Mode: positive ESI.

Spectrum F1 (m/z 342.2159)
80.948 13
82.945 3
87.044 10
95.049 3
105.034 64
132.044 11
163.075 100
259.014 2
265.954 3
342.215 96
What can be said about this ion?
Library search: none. Ranked ion formulas (unconfirmed): C20H28N3O2+, score 0.12. Fragments with one fitting formula: 87.044 C4H7O2+. Retention time: 3.6 min.

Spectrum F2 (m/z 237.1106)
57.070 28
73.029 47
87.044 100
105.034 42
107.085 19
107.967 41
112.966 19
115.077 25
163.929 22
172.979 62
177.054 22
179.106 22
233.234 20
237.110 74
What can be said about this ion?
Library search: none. No confident formula. Fragments with one fitting formula: 107.085 C8H11+, 87.044 C4H7O2+, 73.029 C3H5O2+, 57.070 C4H9+. Retention time: 3.6 min.

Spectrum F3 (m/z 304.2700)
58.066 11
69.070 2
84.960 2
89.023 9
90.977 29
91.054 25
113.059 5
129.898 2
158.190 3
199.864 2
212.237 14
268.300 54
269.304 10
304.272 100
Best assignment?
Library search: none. No confident formula. Fragments with one fitting formula: 158.190 C10H24N+, 91.054 C7H7+, 89.023 C3H5O3+, 58.066 C3H8N+. Often a marker: 91.054 (benzyl or tropylium); isomers are possible. Retention time: 3.8 min.

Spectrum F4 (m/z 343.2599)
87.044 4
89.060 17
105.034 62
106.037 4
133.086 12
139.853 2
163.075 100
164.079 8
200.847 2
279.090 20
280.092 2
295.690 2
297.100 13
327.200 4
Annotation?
C18H35N2O4+; most likely C18H31NO4 as [M+NH4]+. No structure assigned. Retention time: 3.9 min.

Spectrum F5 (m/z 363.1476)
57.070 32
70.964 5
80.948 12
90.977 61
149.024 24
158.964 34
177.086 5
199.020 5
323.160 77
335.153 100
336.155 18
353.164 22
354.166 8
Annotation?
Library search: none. No confident formula. Mass differences fit CO to 335.153. Fragments with one fitting formula: 57.070 C4H9+. Retention time: 3.9 min.

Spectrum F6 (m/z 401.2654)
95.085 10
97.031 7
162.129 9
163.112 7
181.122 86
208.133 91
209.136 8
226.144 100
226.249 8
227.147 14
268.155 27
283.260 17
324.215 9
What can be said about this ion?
Ion formula probably C20H37N2O6+. Retention time: 3.9 min.

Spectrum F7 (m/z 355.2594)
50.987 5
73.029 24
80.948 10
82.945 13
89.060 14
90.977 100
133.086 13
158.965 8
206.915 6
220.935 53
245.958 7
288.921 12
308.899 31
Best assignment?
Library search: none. No confident formula. Fragments with one fitting formula: 89.060 C4H9O2+, 73.029 C3H5O2+. Retention time: 4.1 min.

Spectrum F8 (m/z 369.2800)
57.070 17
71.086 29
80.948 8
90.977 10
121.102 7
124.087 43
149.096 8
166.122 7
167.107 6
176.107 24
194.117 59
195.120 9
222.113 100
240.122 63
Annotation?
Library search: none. No confident formula. Fragments with one fitting formula: 149.096 C10H13O+, 121.102 C9H13+, 71.086 C5H11+, 57.070 C4H9+. Retention time: 4.3 min.

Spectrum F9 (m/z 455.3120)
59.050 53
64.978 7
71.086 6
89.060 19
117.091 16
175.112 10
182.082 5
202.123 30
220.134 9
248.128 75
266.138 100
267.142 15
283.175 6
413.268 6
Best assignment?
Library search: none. Ranked ion formulas (unconfirmed): C24H43N2O6+, score 0.39. Fragments with one fitting formula: 89.060 C4H9O2+, 71.086 C5H11+, 59.050 C3H7O+. Often a marker: 89.060 (polyethylene glycol unit); isomers are possible. Retention time: 4.4 min.

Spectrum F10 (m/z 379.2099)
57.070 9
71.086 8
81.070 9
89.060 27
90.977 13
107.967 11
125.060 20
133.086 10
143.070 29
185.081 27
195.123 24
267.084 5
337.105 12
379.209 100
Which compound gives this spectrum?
C19H32NaO6+; most likely C19H32O6 as [M+Na]+. No structure assigned. Another ion of the same compound would help confirm this. Retention time: 4.6 min.

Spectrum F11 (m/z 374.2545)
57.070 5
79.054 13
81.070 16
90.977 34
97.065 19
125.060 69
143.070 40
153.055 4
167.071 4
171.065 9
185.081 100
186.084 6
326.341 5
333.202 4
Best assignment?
C19H36NO6+; most likely C19H32O6 as [M+NH4]+. No structure assigned. Retention time: 4.6 min.

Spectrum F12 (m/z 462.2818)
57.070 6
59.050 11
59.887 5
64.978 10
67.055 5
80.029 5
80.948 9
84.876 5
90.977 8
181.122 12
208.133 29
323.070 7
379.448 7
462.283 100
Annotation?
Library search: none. No confident formula. Fragments with one fitting formula: 67.055 C5H7+, 59.050 C3H7O+, 57.070 C4H9+. Retention time: 4.7 min.

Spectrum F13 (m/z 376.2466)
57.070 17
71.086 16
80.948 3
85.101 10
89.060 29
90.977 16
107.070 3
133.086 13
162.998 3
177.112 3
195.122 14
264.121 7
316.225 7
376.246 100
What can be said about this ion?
C20H35NNaO4+; most likely C20H35NO4 as [M+Na]+. No structure assigned. Retention time: 4.7 min.

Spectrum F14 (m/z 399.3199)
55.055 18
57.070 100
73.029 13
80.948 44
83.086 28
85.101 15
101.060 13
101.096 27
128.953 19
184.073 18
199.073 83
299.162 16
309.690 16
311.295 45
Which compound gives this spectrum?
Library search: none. No confident formula. Fragments with one fitting formula: 101.060 C5H9O2+, 85.101 C6H13+, 83.086 C6H11+, 57.070 C4H9+, 55.055 C4H7+. Retention time: 4.7 min.

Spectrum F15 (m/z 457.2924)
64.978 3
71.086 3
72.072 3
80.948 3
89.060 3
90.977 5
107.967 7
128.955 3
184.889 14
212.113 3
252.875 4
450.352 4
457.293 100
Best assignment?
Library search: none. No confident formula. Fragments with one fitting formula: 89.060 C4H9O2+, 71.086 C5H11+. Often a marker: 89.060 (polyethylene glycol unit); isomers are possible. Retention time: 4.9 min.

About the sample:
Instrument: Q Exactive
Method: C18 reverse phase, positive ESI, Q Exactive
Run type: blank
